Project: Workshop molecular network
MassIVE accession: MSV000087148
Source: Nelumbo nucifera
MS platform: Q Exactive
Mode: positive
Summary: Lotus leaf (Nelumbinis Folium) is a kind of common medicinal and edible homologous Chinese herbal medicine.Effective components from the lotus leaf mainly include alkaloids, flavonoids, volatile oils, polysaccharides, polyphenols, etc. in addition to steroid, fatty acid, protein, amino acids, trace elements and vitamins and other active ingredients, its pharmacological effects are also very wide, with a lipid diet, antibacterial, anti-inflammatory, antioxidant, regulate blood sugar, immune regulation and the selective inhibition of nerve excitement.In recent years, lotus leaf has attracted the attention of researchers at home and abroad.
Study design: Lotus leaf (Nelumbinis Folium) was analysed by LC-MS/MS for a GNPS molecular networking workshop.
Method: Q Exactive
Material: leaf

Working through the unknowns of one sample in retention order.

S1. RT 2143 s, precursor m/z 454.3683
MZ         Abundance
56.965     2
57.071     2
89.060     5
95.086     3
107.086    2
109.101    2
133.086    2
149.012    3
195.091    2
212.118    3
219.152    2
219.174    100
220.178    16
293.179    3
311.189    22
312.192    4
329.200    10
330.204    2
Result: Candidate ion formulas, none certain: C30H48NO2+ 0.77. Top candidate: [M+H]+ of C30H47NO2.

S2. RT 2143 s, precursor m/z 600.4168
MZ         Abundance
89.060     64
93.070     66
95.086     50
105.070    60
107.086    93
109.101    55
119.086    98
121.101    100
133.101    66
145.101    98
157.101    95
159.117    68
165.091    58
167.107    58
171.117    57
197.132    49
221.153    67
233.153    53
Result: Small ions: 171.117 C13H15+, 159.117 C12H15+, 157.101 C12H13+, 145.101 C11H13+, 133.101 C10H13+, 121.101 C9H13+, 119.086 C9H11+, 109.101 C8H13+, 107.086 C8H11+, 105.070 C8H9+, 95.086 C7H11+, 93.070 C7H9+, 89.060 C4H9O2+.

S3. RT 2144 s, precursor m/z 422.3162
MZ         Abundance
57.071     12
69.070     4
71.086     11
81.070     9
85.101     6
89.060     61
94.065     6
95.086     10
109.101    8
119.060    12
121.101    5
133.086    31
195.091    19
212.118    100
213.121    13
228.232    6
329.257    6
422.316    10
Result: Small ions: 133.086 C6H13O3+, 119.060 C7H7N2+, 109.101 C8H13+, 95.086 C7H11+, 94.065 C6H8N+, 89.060 C4H9O2+, 85.101 C6H13+, 81.070 C6H9+, 71.086 C5H11+.

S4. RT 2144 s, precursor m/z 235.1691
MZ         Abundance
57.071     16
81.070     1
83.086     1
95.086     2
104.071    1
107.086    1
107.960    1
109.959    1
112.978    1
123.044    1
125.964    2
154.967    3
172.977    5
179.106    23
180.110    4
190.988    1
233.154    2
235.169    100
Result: Tentatively 3,5-Ditert-butyl-4-hydroxybenzaldehyde, CC(C)(C)c1cc(C=O)cc(C(C)(C)C)c1O or a related isomer (C15H22O2, [M+H]+). (p = 0.53).
Ranked candidates for C15H22O2 [M+H]+: 3,5-Ditert-butyl-4-hydroxybenzaldehyde, CC(C)(C)c1cc(C=O)cc(C(C)(C)C)c1O: 40%; 3,5-Di-tert-butylsalicylaldehyde, CC(C)(C)c1cc(C=O)c(O)c(C(C)(C)C)c1: 6%; none of these: 54%
Peak formulas, by exact mass: 235.169 = precursor; 179.106 = C11H15O2+; 95.086 = C7H11+; 81.070 = C6H9+; 57.071 = C4H9+

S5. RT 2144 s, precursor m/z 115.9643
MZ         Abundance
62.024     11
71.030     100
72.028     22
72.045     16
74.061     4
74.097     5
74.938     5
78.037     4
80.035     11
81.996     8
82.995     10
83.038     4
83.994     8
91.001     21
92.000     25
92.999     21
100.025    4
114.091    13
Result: No annotation.

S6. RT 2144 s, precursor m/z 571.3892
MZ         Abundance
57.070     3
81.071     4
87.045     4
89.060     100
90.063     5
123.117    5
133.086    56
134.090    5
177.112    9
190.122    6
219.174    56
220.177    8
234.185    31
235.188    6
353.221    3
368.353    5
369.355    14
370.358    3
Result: Small ions: 133.086 C6H13O3+, 123.117 C9H15+, 89.060 C4H9O2+.

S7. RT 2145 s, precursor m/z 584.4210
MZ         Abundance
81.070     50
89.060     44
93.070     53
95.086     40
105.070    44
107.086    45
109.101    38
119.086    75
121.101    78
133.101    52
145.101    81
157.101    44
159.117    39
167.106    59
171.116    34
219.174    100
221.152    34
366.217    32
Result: Small ions: 159.117 C12H15+, 157.101 C12H13+, 145.101 C11H13+, 133.101 C10H13+, 121.101 C9H13+, 119.086 C9H11+, 109.101 C8H13+, 107.086 C8H11+, 105.070 C8H9+, 95.086 C7H11+, 93.070 C7H9+, 89.060 C4H9O2+, 81.070 C6H9+.

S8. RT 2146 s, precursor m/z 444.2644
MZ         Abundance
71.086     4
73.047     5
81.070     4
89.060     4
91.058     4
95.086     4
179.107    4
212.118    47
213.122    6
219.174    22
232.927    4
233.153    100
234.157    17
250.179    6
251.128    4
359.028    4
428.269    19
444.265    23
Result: Candidate ion formulas, none certain: C28H34N3O2+ 0.52. Top candidate: [M+H]+ of C28H33N3O2. Under C28H34N3O2+: main product ions: 233.153 C15H21O2+, 219.174 C15H23O+, 212.118 C13H14N3+, 179.107 C11H15O2+, 81.070 C6H9+.

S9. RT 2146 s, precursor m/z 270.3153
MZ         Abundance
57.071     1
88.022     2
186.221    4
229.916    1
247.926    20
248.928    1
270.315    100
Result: The ion is C18H40N+.

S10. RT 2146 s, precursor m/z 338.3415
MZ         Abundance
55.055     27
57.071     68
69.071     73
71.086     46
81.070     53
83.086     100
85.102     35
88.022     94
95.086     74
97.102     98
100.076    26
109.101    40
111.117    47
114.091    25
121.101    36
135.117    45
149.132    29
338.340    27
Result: Likely formula C22H43NO ([M+H]+, ion C22H44NO+). Likely class: Fatty Acyls. (p = 0.92).
Peak formulas, by exact mass: 338.340 = precursor; 149.132 = C11H17+; 135.117 = C10H15+; 121.101 = C9H13+; 114.091 = C6H12NO+; 111.117 = C8H15+; 109.101 = C8H13+; 100.076 = C5H10NO+; 97.102 = C7H13+; 95.086 = C7H11+; 85.102 = C6H13+; 83.086 = C6H11+; 81.070 = C6H9+; 71.086 = C5H11+; 69.071 = C5H9+; 57.071 = C4H9+; 55.055 = C4H7+

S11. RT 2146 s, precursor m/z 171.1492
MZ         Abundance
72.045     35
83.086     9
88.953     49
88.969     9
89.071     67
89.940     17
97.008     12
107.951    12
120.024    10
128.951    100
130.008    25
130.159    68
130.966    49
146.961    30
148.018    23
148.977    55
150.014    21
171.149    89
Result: Ion formula probably C9H19N2O+. The call may need more than this one scan. Much of the strong signal is not assigned to this ion.

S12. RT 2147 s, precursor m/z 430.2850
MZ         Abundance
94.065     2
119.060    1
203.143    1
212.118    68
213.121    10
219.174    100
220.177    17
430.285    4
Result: Ion formula probably C28H36N3O+. (p = 0.63).
Ranked candidates for C28H35N3O [M+H]+: CC(C)(C)c1cc(CNC(=Nc2ccccc2)Nc2ccccc2)cc(C(C)(C)C)c1O (in silico): 13%; none of these: 87%
Peak formulas, by exact mass: 430.285 = precursor; 219.174 = C15H23O+; 212.118 = C13H14N3+

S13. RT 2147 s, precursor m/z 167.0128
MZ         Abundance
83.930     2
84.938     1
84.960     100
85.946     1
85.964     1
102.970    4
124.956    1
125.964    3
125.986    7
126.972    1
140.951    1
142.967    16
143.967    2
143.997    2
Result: Likely inorganic or metal-containing ion. (p = 0.80)

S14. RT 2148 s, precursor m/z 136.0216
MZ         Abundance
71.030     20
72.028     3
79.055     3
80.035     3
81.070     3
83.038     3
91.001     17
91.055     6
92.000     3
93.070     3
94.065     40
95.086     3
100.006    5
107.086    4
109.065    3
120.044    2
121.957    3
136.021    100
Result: Ion formula probably C7H6NS+. The call may need more than this one scan.

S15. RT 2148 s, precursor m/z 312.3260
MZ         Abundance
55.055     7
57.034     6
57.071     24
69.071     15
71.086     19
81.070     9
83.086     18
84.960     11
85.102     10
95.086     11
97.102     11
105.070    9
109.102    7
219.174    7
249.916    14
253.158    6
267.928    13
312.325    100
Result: Likely formula C20H41NO ([M+H]+, ion C20H42NO+). (p = 0.77).
Peak formulas, by exact mass: 312.325 = precursor; 109.102 = C8H13+; 97.102 = C7H13+; 95.086 = C7H11+; 85.102 = C6H13+; 83.086 = C6H11+; 81.070 = C6H9+; 71.086 = C5H11+; 69.071 = C5H9+; 57.071 = C4H9+; 57.034 = C3H5O+; 55.055 = C4H7+

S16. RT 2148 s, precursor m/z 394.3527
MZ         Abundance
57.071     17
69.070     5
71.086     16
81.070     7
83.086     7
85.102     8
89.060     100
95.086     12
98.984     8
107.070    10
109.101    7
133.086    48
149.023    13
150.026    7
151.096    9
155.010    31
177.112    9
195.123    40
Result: Ion formula probably C21H48NO5+. Likely class: Organooxygen compounds. (p = 0.67).
Ranked candidates for C21H44O5 [M+NH4]+: 2-[2-[2-(2-tridecoxyethoxy)ethoxy]ethoxy]ethanol, CCCCCCCCCCCCCOCCOCCOCCOCCO: 14%; 2-[2-[2-(2-tridecan-7-yloxyethoxy)ethoxy]ethoxy]ethanol, CCCCCCC(CCCCCC)OCCOCCOCCOCCO: 4%; CCCCCCCCCCCC(C)OCCOCCOCCOCCO (in silico): 4%; none of these: 78%
Peak formulas, by exact mass: 195.123 = C8H19O5+; 151.096 = C6H15O4+; 109.101 = C8H13+; 107.070 = C4H11O3+; 95.086 = C7H11+; 85.102 = C6H13+; 83.086 = C6H11+; 81.070 = C6H9+; 71.086 = C5H11+; 69.070 = C5H9+; 57.071 = C4H9+

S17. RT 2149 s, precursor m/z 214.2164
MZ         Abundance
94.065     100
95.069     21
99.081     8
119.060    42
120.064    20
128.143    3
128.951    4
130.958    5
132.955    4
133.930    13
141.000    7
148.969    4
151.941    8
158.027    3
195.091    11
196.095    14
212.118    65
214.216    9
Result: Ion formula probably C13H28NO+.

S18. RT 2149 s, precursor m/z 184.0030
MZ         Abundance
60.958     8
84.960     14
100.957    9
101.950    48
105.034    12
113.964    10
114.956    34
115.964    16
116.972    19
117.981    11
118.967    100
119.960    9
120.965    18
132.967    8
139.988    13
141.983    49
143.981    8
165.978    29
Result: Likely inorganic or metal-containing ion. (p = 0.80)

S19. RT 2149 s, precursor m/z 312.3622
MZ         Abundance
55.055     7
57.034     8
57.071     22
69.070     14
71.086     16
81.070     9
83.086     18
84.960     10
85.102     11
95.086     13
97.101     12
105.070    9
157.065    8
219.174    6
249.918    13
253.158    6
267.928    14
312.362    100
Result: Likely formula C21H42 ([M+NH4]+, ion C21H46N+).

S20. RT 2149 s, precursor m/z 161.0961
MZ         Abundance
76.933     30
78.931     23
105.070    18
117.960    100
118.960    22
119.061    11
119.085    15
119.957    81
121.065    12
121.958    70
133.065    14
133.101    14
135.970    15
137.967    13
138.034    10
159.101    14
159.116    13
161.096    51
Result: Ion formula probably C11H13O+. The call may need more than this one scan. Much of the strong signal is not assigned to this ion.

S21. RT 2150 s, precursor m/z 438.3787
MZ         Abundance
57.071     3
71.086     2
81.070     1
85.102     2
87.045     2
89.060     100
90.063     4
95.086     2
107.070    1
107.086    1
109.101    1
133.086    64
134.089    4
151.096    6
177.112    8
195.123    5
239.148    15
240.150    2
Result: Likely formula C23H48O6 ([M+NH4]+, ion C23H52NO6+). Likely class: Organooxygen compounds. (p = 0.90).
Ranked candidates for C23H48O6 [M+NH4]+: 2-[2-[2-[2-(2-tridecoxyethoxy)ethoxy]ethoxy]ethoxy]ethanol, CCCCCCCCCCCCCOCCOCCOCCOCCOCCO: 13%; CCCCCCCCCCCC(C)OCCOCCOCCOCCOCCO (in silico): 8%; CCCCCCCC(CCCCC)OCCOCCOCCOCCOCCO: 3%; none of these: 76%
Peak formulas, by exact mass: 239.148 = C10H23O6+; 195.123 = C8H19O5+; 151.096 = C6H15O4+

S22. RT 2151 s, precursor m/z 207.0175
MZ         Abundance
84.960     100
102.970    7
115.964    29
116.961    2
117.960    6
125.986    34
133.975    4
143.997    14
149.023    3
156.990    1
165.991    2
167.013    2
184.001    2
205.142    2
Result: Likely inorganic or metal-containing ion. (p = 0.80)

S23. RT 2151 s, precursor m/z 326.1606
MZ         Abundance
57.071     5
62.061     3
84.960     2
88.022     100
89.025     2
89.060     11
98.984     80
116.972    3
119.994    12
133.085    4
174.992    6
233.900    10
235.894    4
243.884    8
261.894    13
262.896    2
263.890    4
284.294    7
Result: Tentatively CN(C)C(=S)Sc1cc(C(C)(C)C)c(O)c(C(C)(C)C)c1 or a related isomer (C17H27NOS2, [M+H]+). Much of the strong signal is not assigned to this ion.

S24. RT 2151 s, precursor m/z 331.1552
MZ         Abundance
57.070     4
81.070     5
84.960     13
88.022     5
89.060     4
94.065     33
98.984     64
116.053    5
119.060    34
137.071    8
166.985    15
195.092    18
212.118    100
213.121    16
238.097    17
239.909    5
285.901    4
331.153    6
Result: Ion formula probably C20H19N4O+. Likely class: Benzene and substituted derivatives. (p = 0.69).
Ranked candidates for C20H18N4O [M+H]+: 1-(N,N'-diphenylcarbamimidoyl)-3-phenylurea, O=C(NC(=Nc1ccccc1)Nc1ccccc1)Nc1ccccc1: 34%; none of these: 66%
Peak formulas, by exact mass: 331.153 = precursor; 238.097 = C14H12N3O+; 212.118 = C13H14N3+; 195.092 = C13H11N2+; 137.071 = C7H9N2O+; 119.060 = C7H7N2+; 94.065 = C6H8N+; 81.070 = C6H9+; 57.070 = C4H9+

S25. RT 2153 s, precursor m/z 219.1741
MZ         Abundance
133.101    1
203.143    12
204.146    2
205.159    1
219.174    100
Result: Likely formula C15H22O ([M+H]+, ion C15H23O+). (p = 0.80).
Ranked candidates for C15H22O [M+H]+: 3,4,4a,8,8-pentamethyl-6,7-dihydro-5H-naphthalen-2-one, CC1=C(C)C2(C)CCCC(C)(C)C2=CC1=O: 6%; CC=CC1CC=C2C(CCC(C)C2C=O)C1: 5%; C=C(C)C1CC2(C)C(=CCCC2C)C2OC12 (in silico): 4%; none of these: 85%
Peak formulas, by exact mass: 219.174 = precursor; 205.159 = C14H21O+; 203.143 = C14H19O+; 133.101 = C10H13+
